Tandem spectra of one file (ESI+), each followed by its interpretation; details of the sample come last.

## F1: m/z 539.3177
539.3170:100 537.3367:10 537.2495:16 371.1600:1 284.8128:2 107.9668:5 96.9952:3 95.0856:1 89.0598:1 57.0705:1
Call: Small ions: 95.0856 C7H11+, 89.0598 C4H9O2+, 57.0705 C4H9+. No confident formula. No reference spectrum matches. Retention 1087 s.

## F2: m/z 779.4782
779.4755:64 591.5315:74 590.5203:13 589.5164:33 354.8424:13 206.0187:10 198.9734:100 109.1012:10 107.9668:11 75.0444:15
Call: Small ions: 109.1012 C8H13+, 75.0444 C3H7O2+. No confident formula. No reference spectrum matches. Retention 1089 s.

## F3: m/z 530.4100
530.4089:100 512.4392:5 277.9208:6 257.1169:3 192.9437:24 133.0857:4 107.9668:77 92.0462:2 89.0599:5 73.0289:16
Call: Small ions: 89.0599 C4H9O2+, 73.0289 C3H5O2+. No confident formula. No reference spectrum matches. Retention 1101 s.

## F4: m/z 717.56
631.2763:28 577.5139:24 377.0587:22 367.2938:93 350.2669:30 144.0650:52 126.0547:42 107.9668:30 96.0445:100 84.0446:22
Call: Small ions: 96.0445 C5H6NO+, 84.0446 C4H6NO+. No confident formula. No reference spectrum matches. Retention 1112 s.

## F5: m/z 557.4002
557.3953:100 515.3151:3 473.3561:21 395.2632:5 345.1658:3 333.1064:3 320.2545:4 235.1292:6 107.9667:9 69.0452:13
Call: Small ions: 69.0452 C3H5N2+. No confident formula. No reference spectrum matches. Retention 1113 s.

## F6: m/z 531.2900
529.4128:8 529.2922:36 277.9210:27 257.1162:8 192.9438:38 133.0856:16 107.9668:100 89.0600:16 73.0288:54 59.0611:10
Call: Small ions: 89.0600 C4H9O2+, 73.0288 C3H5O2+, 59.0611 C2H7N2+. No confident formula. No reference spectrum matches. Retention 1120 s.

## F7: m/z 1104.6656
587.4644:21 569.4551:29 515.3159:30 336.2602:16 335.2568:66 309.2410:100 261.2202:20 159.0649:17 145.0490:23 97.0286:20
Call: Small ions: 97.0286 C5H5O2+. No confident formula. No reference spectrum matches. Retention 1128 s.

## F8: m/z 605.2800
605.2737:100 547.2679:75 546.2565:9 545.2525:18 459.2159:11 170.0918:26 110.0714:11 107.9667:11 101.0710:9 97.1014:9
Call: Small ions: 110.0714 C5H8N3+, 101.0710 C4H9N2O+, 97.1014 C7H13+. No confident formula. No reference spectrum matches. Retention 1132 s.

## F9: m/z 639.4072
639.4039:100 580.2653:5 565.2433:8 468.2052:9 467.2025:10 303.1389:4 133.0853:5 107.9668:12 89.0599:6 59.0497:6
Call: Small ions: 89.0599 C4H9O2+, 59.0497 C3H7O+. No confident formula. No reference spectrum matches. Retention 1139 s.

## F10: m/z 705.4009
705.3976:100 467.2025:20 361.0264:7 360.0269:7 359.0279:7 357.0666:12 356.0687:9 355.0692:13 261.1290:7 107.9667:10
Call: No confident formula. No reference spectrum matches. Retention 1150 s.

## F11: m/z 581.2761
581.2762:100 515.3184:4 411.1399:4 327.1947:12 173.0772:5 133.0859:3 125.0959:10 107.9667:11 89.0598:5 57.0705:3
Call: Small ions: 89.0598 C4H9O2+, 57.0705 C4H9+. No confident formula. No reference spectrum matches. Retention 1150 s.

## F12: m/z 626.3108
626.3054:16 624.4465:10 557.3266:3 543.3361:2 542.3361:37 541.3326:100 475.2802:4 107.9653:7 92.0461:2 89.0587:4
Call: No confident formula. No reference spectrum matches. Retention 1154 s.

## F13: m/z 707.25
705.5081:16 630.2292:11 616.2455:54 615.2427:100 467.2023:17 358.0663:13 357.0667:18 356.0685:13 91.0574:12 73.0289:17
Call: Small ions: 73.0289 C3H5O2+. No confident formula. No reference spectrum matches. Retention 1170 s.

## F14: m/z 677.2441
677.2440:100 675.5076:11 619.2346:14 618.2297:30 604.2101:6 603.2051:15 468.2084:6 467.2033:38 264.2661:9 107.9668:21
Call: No confident formula. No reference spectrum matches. Retention 1170 s.

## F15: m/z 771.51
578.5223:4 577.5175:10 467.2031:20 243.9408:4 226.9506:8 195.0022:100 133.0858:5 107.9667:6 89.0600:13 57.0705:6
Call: Small ions: 89.0600 C4H9O2+, 57.0705 C4H9+. No confident formula. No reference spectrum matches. Retention 1170 s.

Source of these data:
Species: Nostoc punctiforme
Instrument: Q Exactive
Preparation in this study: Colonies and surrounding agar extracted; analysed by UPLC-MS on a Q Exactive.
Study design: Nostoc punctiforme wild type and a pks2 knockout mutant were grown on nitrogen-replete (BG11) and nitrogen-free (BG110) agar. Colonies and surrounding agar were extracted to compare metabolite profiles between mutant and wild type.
Extract: colony and surrounding agar
Genotype: wild type
Strain: ATCC 29133 (PCC 73102)
Title: Nostoc punctiforme ATCC 29133
